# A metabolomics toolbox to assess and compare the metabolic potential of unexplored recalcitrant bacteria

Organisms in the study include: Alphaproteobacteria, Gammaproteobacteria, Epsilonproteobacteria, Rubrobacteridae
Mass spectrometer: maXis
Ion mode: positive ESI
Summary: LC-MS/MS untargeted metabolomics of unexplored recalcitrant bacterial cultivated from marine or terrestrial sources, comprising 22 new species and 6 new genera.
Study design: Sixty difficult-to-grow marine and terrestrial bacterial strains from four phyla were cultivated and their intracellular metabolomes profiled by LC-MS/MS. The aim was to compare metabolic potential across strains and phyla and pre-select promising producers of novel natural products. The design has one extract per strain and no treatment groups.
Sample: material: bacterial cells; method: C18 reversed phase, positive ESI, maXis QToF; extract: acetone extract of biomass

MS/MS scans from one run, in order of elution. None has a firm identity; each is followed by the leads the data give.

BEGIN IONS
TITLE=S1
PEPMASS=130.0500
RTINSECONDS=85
69.0705 42
84.0442 999 C4H6NO+ (loss of CH2O2)
84.0808 119
85.0480 48
86.0966 174
130.0507 92 precursor
END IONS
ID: Likely formula C5H7NO3 ([M+H]+, ion C5H8NO3+). Likely class: Carboxylic acids and derivatives.
Candidates, with the chance of each: Pyroglutamic acid, O=C1CCC(C(=O)O)N1 as [M+H]+: 0.22 | 4-hydroxy-2,3-dihydro-1H-pyrrole-2-carboxylic acid, O=C(O)C1CC(O)=CN1 as [M+H]+: 0.08 | glutamic acid, NC(CCC(=O)O)C(=O)O as [M+H-H2O]+: 0.04 | 3,4-dihydro-2H-1,4-oxazine-3-carboxylic acid, O=C(O)C1COC=CN1 as [M+H]+: 0.04 | other: 0.62

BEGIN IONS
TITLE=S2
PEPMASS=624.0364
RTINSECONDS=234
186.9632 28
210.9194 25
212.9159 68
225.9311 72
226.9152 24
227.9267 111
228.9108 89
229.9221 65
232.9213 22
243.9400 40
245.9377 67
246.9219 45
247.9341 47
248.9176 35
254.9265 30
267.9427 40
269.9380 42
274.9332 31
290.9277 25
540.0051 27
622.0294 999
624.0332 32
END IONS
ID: Reads as inorganic or metal-containing ion.

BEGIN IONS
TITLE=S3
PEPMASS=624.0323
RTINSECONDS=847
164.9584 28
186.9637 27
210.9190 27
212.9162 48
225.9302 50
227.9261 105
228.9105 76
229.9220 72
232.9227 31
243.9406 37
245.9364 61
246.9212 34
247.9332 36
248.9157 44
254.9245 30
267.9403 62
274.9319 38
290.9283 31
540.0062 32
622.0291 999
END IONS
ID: Reads as inorganic or metal-containing ion.

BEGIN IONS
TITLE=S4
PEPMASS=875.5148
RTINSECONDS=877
69.0697 37
79.0541 12
81.0694 18
83.0854 39
93.0701 14
97.0654 15
97.1010 21
121.1018 18
135.1162 11
266.2474 16
297.2423 999 C18H33O3+
298.2457 187
299.2489 22
438.2615 102
439.2652 19
END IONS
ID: Ion formula probably C40H81N2O14P2+. Likely class: Glycerophospholipids.

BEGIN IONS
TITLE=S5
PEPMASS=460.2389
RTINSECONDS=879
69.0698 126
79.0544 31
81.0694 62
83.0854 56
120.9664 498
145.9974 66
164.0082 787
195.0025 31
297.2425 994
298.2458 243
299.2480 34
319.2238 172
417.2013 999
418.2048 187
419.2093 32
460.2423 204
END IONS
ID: Low-mass fragments fit 83.0854 C6H11+, 81.0694 C6H9+, 69.0698 C5H9+. Formula: undetermined. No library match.

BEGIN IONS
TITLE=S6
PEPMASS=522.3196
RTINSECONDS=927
67.0539 10
69.0697 34
70.0652 40 C4H8N+
81.0701 16
83.0857 25
93.0702 16
95.0853 11
97.1014 13
107.0851 11
109.1012 14
128.1071 70 C7H14NO+
149.1327 11
168.0421 214 C4H11NO4P+
226.0842 245 C7H17NO5P+
227.0876 20
297.2429 999 C18H33O3+
298.2458 190
299.2496 21
END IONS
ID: [M+H]+ of C25H48NO8P; probably CCCCCC=CCCCCCCCC(=O)OCC(O)COP(=O)(O)OCCNC(=O)CCCC or a near isomer. Likely class: Glycerophospholipids.
Candidates for C25H48NO8P [M+H]+, with the chance of each: CCCCCC=CCCCCCCCC(=O)OCC(O)COP(=O)(O)OCCNC(=O)CCCC: 0.71 | other: 0.29

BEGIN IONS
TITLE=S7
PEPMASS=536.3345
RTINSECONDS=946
67.0543 19
69.0699 40
79.0548 21
81.0703 24
83.0854 31
84.0811 48 C5H10N+
93.0702 20
95.0850 19
97.0660 15
97.1010 20
109.1014 16
135.1166 14
142.1222 39
149.1325 17
182.0580 999 C5H13NO4P+
183.0614 55
240.0999 525 C8H19NO5P+
241.1040 44
297.2428 974 C18H33O3+
298.2462 194
299.2481 20
478.2935 14
END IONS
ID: Ion formula probably C26H51NO8P+.
Candidates for C26H50NO8P [M+H]+, with the chance of each: CCCCCC=CCCCCCCCC(=O)OCC(O)COP(=O)(O)OCCNC(=O)CCCCC: 0.36 | CCCCCC(=O)NCCOP(=O)(O)OCC(COC=CCCCCCCCCC(C)C)OC(C)=O: 0.03 | other: 0.61

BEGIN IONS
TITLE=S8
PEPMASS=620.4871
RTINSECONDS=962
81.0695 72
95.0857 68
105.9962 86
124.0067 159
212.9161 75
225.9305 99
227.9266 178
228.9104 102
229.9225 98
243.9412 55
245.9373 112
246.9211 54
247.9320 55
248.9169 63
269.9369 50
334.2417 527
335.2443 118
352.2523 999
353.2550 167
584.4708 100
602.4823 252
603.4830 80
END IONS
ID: Low-mass fragments fit 95.0857 C7H11+, 81.0695 C6H9+. Formula: undetermined. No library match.

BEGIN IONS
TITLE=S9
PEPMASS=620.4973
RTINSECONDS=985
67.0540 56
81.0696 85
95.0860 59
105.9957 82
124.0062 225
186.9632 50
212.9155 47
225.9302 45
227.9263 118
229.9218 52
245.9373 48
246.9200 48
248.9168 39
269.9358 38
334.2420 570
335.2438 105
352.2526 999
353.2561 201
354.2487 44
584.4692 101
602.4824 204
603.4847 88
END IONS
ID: Low-mass fragments fit 95.0860 C7H11+, 81.0696 C6H9+, 67.0540 C5H7+. Formula: undetermined. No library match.

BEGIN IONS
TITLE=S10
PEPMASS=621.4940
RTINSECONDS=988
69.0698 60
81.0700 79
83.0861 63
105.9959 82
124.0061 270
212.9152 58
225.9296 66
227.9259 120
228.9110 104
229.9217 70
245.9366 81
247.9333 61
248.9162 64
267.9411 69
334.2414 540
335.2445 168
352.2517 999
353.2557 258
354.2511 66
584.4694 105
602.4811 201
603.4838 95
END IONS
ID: Low-mass fragments fit 83.0861 C6H11+, 81.0700 C6H9+, 69.0698 C5H9+. Formula: undetermined. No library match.

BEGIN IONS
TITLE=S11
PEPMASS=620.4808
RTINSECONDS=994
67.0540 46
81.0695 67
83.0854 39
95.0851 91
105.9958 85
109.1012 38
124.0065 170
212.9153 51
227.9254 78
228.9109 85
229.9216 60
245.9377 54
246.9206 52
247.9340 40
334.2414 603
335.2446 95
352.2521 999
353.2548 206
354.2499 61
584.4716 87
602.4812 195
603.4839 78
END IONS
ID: Low-mass fragments fit 95.0851 C7H11+, 81.0695 C6H9+. Formula: undetermined. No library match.

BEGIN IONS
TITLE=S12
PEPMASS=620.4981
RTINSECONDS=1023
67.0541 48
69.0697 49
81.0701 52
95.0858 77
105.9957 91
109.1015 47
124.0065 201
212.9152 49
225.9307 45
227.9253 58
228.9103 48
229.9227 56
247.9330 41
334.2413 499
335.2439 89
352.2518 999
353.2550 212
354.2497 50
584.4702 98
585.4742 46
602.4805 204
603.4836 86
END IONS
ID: Low-mass fragments fit 95.0858 C7H11+, 81.0701 C6H9+. Formula: undetermined. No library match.

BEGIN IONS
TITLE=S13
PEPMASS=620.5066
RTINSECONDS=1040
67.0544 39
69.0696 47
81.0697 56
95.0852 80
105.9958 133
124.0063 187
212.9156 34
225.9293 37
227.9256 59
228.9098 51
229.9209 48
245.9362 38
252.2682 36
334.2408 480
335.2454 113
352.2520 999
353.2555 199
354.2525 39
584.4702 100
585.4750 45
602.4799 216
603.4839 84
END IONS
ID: Low-mass fragments fit 95.0852 C7H11+, 81.0697 C6H9+. Formula: undetermined. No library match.

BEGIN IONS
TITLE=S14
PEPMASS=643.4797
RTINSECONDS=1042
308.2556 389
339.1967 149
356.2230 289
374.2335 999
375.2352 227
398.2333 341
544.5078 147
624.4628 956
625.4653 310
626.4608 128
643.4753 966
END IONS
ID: Formula candidates: C37H63N4O5+ 0.30. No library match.

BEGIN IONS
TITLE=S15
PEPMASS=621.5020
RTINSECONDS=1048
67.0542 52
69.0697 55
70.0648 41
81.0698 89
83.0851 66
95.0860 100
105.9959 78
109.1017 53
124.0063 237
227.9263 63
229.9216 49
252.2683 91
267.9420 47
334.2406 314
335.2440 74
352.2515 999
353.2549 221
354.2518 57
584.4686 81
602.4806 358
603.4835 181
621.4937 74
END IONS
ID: Low-mass fragments fit 109.1017 C8H13+, 95.0860 C7H11+, 83.0851 C6H11+, 81.0698 C6H9+, 69.0697 C5H9+, 67.0542 C5H7+. Formula: undetermined. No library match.

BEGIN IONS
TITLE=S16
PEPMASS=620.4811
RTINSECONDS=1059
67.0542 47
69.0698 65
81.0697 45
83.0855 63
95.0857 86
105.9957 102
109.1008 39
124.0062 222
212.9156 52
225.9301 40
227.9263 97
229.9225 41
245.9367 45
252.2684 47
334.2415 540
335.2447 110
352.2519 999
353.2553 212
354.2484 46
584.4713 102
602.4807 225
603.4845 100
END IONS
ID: Low-mass fragments fit 95.0857 C7H11+, 83.0855 C6H11+, 69.0698 C5H9+. Formula: undetermined. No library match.

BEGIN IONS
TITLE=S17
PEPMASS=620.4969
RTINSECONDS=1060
67.0543 47 C5H7+
69.0696 35
81.0694 92 C6H9+
83.0857 47 C6H11+
95.0858 72 C7H11+
105.9957 75 C2H4NO2S+
109.1013 41 C8H13+
124.0063 178 C2H6NO3S+
212.9154 45
227.9253 60
228.9104 44
245.9383 43
267.9414 39
334.2411 482 C17H36NO3S+
335.2439 84
352.2520 999 C17H38NO4S+
353.2553 198
354.2517 49
584.4715 123 C34H66NO4S+ (loss of 2 H2O)
585.4729 39
602.4817 197 C34H68NO5S+ (loss of H2O)
603.4850 93
END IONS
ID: Ion formula probably C34H70NO6S+. This scan alone may not settle the call.
Candidates for C34H69NO6S [M+H]+, with the chance of each: Sulfobacin A, CC(C)CCCCCCCCCCCC(O)CC(=O)NC(CS(=O)(=O)O)C(O)CCCCCCCCCCCC(C)C: 0.16 | CCCCCCCCCCCCCCCC(O)C(=O)NC(CS(=O)(=O)O)C(O)CCCCCCCCCCCCCC: 0.08 | other: 0.76

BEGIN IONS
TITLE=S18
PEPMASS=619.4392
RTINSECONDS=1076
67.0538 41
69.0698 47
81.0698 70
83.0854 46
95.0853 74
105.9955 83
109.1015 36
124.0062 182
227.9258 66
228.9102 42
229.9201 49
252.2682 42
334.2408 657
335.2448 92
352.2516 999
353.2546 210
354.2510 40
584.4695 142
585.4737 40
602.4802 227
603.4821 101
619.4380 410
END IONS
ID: Low-mass fragments fit 95.0853 C7H11+, 81.0698 C6H9+. Formula: undetermined. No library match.

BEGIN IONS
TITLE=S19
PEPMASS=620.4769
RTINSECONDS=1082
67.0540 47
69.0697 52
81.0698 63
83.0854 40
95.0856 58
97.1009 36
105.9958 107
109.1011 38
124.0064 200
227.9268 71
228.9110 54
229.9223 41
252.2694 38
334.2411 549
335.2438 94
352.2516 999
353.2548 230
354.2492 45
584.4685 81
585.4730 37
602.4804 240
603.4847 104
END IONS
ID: Low-mass fragments fit 95.0856 C7H11+, 81.0698 C6H9+, 69.0697 C5H9+. Formula: undetermined. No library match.

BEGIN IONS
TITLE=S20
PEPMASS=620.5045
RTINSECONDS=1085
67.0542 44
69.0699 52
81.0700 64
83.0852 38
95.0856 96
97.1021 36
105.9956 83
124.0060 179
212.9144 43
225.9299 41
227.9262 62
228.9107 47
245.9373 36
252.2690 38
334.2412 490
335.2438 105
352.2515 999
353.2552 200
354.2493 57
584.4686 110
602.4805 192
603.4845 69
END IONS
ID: Low-mass fragments fit 95.0856 C7H11+, 81.0700 C6H9+, 69.0699 C5H9+. Formula: undetermined. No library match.

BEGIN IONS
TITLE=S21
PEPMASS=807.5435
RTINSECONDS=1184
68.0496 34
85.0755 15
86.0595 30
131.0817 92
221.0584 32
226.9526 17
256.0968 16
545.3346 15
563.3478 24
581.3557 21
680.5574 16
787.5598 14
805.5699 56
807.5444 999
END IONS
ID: Low-mass fragments fit 86.0595 C4H8NO+, 85.0755 C4H9N2+, 68.0496 C4H6N+. Formula: undetermined. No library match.

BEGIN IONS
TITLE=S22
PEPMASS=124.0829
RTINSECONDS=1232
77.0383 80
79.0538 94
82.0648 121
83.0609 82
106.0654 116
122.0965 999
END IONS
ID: Formula: undetermined. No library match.
